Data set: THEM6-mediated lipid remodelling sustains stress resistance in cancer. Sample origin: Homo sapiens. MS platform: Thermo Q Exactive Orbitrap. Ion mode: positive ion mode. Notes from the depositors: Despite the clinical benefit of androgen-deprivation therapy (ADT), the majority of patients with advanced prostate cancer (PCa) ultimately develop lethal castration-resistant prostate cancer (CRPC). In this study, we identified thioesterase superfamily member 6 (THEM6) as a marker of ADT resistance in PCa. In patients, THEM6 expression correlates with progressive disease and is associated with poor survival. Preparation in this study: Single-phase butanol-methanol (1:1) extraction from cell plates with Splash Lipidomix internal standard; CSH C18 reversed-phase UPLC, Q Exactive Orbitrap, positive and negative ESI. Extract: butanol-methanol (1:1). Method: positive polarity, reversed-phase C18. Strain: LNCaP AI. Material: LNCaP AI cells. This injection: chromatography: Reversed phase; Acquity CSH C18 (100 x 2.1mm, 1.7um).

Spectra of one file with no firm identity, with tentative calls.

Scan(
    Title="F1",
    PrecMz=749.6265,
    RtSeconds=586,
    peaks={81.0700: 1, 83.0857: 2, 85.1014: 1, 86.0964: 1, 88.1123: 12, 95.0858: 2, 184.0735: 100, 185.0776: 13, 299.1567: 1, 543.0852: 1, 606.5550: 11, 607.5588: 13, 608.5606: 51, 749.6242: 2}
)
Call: Probably PE O-37:0, C42H86NO7P, as [M+H]+. The selected precursor is its M+1 isotope peak.

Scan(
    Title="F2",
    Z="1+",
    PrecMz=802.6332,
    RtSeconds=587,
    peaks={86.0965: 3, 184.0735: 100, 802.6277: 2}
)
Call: [M+H]+ of PC 37:1, C45H88NO8P.
Fragment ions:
184.0735 = C5H15NO4P+
802.6277 = C45H89NO8P+ (precursor)

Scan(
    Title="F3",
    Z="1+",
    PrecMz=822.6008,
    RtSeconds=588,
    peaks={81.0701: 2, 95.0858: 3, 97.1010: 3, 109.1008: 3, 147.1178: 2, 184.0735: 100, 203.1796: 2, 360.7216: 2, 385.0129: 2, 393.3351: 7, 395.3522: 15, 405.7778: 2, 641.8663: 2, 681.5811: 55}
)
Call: Best ion formula, uncertain: C47H85NO8P+. Class: Glycerophospholipids.
Fragment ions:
184.0735 = C5H15NO4P+
395.3522 = C25H47O3+

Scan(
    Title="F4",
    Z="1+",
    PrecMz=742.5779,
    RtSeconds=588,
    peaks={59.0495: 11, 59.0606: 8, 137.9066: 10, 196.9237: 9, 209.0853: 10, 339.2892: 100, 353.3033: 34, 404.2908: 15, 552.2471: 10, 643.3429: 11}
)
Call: By mass alone: 59.0606 C2H7N2+, 59.0495 C3H7O+. Formula: undetermined. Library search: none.

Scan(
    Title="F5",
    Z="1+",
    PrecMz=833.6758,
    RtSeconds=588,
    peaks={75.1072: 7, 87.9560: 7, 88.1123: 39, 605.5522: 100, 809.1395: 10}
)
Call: Best ion formula, uncertain: C46H94N2O8P+.
Fragment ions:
88.1123 = C5H14N+
605.5522 = C39H73O4+

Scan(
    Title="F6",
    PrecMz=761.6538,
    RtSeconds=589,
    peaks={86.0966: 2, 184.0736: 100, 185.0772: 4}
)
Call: C43H90N2O6P+; most likely C43H89N2O6P as [M+H]+. No structure assigned.
Fragment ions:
184.0736 = C5H15NO4P+

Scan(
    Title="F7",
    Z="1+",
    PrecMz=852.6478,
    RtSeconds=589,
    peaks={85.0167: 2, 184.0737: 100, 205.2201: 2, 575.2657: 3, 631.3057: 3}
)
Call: Best ion formula, uncertain: C49H91NO8P+. Class: Glycerophospholipids.
Fragment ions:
184.0737 = C5H15NO4P+

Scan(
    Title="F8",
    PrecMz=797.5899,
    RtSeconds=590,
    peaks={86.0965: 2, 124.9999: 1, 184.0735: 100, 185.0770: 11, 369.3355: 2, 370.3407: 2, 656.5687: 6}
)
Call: Composition C45H83NO8P+; not identified further. Class: Glycerophospholipids. The selected precursor is its M+1 isotope peak.

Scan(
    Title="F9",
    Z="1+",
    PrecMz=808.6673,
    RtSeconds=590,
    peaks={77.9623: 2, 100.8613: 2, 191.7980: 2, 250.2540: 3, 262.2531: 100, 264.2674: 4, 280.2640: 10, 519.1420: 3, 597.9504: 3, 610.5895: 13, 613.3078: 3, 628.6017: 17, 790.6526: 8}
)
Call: Tentatively the lipid HexCer 42:3;O2 (C48H89NO8, [M+H]+).
Fragment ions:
262.2531 = C18H32N+
280.2640 = C18H34NO+
628.6017 = C42H78NO2+ (loss of C6H12O6)

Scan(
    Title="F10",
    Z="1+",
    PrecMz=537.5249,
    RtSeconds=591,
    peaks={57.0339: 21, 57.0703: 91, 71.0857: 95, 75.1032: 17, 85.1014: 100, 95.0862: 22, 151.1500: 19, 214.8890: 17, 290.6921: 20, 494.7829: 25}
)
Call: Best ion formula, uncertain: C35H69O3+.
Fragment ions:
57.0339 = C3H5O+
57.0703 = C4H9+
71.0857 = C5H11+
85.1014 = C6H13+
95.0862 = C7H11+

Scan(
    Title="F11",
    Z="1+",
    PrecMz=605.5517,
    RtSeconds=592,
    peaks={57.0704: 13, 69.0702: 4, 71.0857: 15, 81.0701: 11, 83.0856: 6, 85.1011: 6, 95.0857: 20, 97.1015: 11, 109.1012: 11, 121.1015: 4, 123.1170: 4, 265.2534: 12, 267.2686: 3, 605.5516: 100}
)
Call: Best ion formula, uncertain: C39H73O4+. Class: Glycerolipids.
Fragment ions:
57.0704 = C4H9+
69.0702 = C5H9+
71.0857 = C5H11+
81.0701 = C6H9+
83.0856 = C6H11+
85.1011 = C6H13+
95.0857 = C7H11+
97.1015 = C7H13+
109.1012 = C8H13+
121.1015 = C9H13+
123.1170 = C9H15+
265.2534 = C18H33O+
267.2686 = C18H35O+
605.5516 = C39H73O4+ (precursor)

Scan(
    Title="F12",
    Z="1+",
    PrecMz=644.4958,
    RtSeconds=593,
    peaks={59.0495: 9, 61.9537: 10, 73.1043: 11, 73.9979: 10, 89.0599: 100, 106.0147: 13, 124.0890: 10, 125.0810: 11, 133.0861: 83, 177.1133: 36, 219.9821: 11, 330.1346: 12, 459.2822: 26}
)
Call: C32H70NO11+; most likely C32H66O11 as [M+NH4]+. No structure assigned. Class: Organooxygen compounds.
Fragment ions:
59.0495 = C3H7O+
89.0599 = C4H9O2+
133.0861 = C6H13O3+
177.1133 = C8H17O4+
459.2822 = C20H43O11+ (loss of C12H27N)
Possible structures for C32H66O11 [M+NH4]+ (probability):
0.37 CCCCCCCCCCCCOCCOCCOCCOCCOCCOCCOCCOCCOCCOCCO
0.06 CC(C)CC(C)CC(CC(C)C)OCCOCCOCCOCCOCCOCCOCCOCCOCCOCCO
0.04 CCCCCCCCCCC(C)OCCOCCOCCOCCOCCOCCOCCOCCOCCOCCO (in silico)
0.53 other

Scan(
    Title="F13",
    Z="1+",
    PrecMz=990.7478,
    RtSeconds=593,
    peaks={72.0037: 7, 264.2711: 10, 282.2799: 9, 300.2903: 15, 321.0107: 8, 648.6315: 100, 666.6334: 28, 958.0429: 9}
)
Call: Tentatively the lipid Hex2Cer 42:0;O4 (C54H105NO15, [M+H-H2O]+).
Fragment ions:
282.2799 = C18H36NO+
300.2903 = C18H38NO2+
321.0107 = C10H9O12+
648.6315 = C42H82NO3+

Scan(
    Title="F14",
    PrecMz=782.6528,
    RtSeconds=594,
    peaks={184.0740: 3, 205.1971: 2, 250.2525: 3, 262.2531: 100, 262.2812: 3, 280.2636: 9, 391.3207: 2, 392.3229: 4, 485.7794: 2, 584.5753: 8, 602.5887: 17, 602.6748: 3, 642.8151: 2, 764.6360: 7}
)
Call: Tentatively the lipid HexCer 40:2;O2 (C46H87NO8, [M+H]+).
Fragment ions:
262.2531 = C18H32N+
280.2636 = C18H34NO+
602.5887 = C40H76NO2+ (loss of C6H12O6)

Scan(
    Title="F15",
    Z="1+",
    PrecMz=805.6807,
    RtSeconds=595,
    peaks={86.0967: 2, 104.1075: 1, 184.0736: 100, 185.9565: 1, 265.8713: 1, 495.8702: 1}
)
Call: C45H94N2O7P+; most likely C45H93N2O7P as [M+H]+. No structure assigned.
Fragment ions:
184.0736 = C5H15NO4P+

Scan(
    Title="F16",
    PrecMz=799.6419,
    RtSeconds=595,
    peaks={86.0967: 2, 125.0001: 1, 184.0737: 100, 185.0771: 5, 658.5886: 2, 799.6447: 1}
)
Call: [M+H]+ of PC O-38:3, C46H88NO7P. The selected precursor is its M+1 isotope peak.

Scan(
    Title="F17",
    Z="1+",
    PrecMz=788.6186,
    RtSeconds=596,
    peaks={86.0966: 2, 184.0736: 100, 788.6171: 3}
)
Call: [M+H]+ of PC 36:1, C44H86NO8P.
Fragment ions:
184.0736 = C5H15NO4P+
788.6171 = C44H87NO8P+ (precursor)

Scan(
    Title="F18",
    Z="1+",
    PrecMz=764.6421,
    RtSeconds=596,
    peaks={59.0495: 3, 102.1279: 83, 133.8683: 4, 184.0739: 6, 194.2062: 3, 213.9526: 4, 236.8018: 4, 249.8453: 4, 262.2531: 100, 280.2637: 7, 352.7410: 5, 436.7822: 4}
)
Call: Probably HexCer 40:2;O2, C46H87NO8, as [M+H-H2O]+.
Fragment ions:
102.1279 = C6H16N+
262.2531 = C18H32N+
280.2637 = C18H34NO+

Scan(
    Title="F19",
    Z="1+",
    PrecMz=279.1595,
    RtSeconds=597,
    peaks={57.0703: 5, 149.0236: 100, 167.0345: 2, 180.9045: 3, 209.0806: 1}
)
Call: C16H23O4+; most likely C16H22O4 as [M+H]+. No structure assigned. Class: Benzene and substituted derivatives.
Fragment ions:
57.0703 = C4H9+
149.0236 = C8H5O3+ (loss of C8H18O)
Possible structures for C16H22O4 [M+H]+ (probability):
0.30 Diisobutyl phthalate, CC(C)COC(=O)c1ccccc1C(=O)OCC(C)C
0.10 Dibutyl phthalate, CCCCOC(=O)c1ccccc1C(=O)OCCCC
0.09 Octyl hydrogen phthalate, CCCCCCCCOC(=O)c1ccccc1C(=O)O
0.51 other

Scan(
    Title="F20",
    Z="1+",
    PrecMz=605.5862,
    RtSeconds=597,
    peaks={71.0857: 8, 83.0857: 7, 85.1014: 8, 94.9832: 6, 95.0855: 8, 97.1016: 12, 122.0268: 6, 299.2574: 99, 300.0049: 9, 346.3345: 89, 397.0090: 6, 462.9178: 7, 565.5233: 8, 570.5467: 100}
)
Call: By mass alone: 97.1016 C7H13+, 95.0855 C7H11+, 85.1014 C6H13+, 83.0857 C6H11+, 71.0857 C5H11+. Formula: undetermined. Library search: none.

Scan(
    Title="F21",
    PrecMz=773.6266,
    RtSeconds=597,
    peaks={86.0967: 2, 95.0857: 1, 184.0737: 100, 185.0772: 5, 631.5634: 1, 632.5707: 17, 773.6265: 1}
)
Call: [M+H]+ of PC O-36:2, C44H86NO7P. The selected precursor is its M+1 isotope peak.

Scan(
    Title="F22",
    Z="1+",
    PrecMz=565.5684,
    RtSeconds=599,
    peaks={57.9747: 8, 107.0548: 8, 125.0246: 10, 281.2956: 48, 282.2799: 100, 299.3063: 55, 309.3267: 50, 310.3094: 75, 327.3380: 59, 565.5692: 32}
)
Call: [M+H]+ of C36H72N2O2; probably N-[2-(hexadecanoylamino)ethyl]octadecanamide, CCCCCCCCCCCCCCCCCC(=O)NCCNC(=O)CCCCCCCCCCCCCCC or a near isomer. Class: Fatty Acyls.
Fragment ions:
281.2956 = C18H37N2+
282.2799 = C18H36NO+
299.3063 = C18H39N2O+
309.3267 = C20H41N2+
327.3380 = C20H43N2O+
565.5692 = C36H73N2O2+ (precursor)
Possible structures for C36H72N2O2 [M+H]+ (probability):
0.73 N-[2-(hexadecanoylamino)ethyl]octadecanamide, CCCCCCCCCCCCCCCCCC(=O)NCCNC(=O)CCCCCCCCCCCCCCC
0.27 other

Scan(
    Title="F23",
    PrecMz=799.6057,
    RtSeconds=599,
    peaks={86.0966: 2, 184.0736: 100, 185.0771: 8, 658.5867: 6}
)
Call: Composition C45H85NO8P+; not identified further. Class: Glycerophospholipids. The selected precursor is its M+1 isotope peak.

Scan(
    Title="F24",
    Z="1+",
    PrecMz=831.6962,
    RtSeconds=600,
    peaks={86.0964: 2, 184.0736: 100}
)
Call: C47H96N2O7P+; most likely C47H95N2O7P as [M+H]+. No structure assigned.
Fragment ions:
184.0736 = C5H15NO4P+

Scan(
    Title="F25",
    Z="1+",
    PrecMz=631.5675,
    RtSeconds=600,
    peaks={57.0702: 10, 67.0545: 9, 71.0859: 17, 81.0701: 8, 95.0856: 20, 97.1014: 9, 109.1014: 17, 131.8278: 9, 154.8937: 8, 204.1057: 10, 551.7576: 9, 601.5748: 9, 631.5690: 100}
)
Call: Best ion formula, uncertain: C41H75O4+.
Fragment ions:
57.0702 = C4H9+
67.0545 = C5H7+
71.0859 = C5H11+
81.0701 = C6H9+
95.0856 = C7H11+
97.1014 = C7H13+
109.1014 = C8H13+
631.5690 = C41H75O4+ (precursor)

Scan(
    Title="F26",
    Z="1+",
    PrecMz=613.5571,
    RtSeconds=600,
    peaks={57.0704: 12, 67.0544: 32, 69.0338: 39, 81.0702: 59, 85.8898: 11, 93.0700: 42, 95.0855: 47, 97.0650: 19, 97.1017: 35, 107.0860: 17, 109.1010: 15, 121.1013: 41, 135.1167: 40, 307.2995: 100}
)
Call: Best ion formula, uncertain: C41H73O3+. This ion alone may not settle the call.
Fragment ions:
57.0704 = C4H9+
67.0544 = C5H7+
69.0338 = C4H5O+
81.0702 = C6H9+
93.0700 = C7H9+
95.0855 = C7H11+
97.0650 = C6H9O+
97.1017 = C7H13+
107.0860 = C8H11+
109.1010 = C8H13+
121.1013 = C9H13+
135.1167 = C10H15+
307.2995 = C21H39O+

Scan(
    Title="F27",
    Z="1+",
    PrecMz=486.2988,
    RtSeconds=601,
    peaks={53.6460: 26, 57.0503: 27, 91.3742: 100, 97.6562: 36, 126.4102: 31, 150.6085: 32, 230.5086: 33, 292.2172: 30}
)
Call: Composition C25H45NO6P+; not identified further. This ion alone may not settle the call. Much of the strong signal is not assigned to this ion.

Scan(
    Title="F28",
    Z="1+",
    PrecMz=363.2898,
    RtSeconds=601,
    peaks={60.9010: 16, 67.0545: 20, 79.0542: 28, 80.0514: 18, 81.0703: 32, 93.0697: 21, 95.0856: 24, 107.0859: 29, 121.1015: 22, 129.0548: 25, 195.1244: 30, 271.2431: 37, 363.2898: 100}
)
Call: Best ion formula, uncertain: C23H39O3+. Possibly formed in the source.
Fragment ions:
67.0545 = C5H7+
79.0542 = C6H7+
81.0703 = C6H9+
93.0697 = C7H9+
95.0856 = C7H11+
107.0859 = C8H11+
121.1015 = C9H13+
129.0548 = C6H9O3+
271.2431 = C20H31+ (loss of C3H8O3)
363.2898 = C23H39O3+ (precursor)

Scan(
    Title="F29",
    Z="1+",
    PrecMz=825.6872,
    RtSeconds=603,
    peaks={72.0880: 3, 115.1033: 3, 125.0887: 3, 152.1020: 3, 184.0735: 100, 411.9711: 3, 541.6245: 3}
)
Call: Best ion formula, uncertain: C48H94N2O6P+. Class: Sphingolipids.
Fragment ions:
184.0735 = C5H15NO4P+
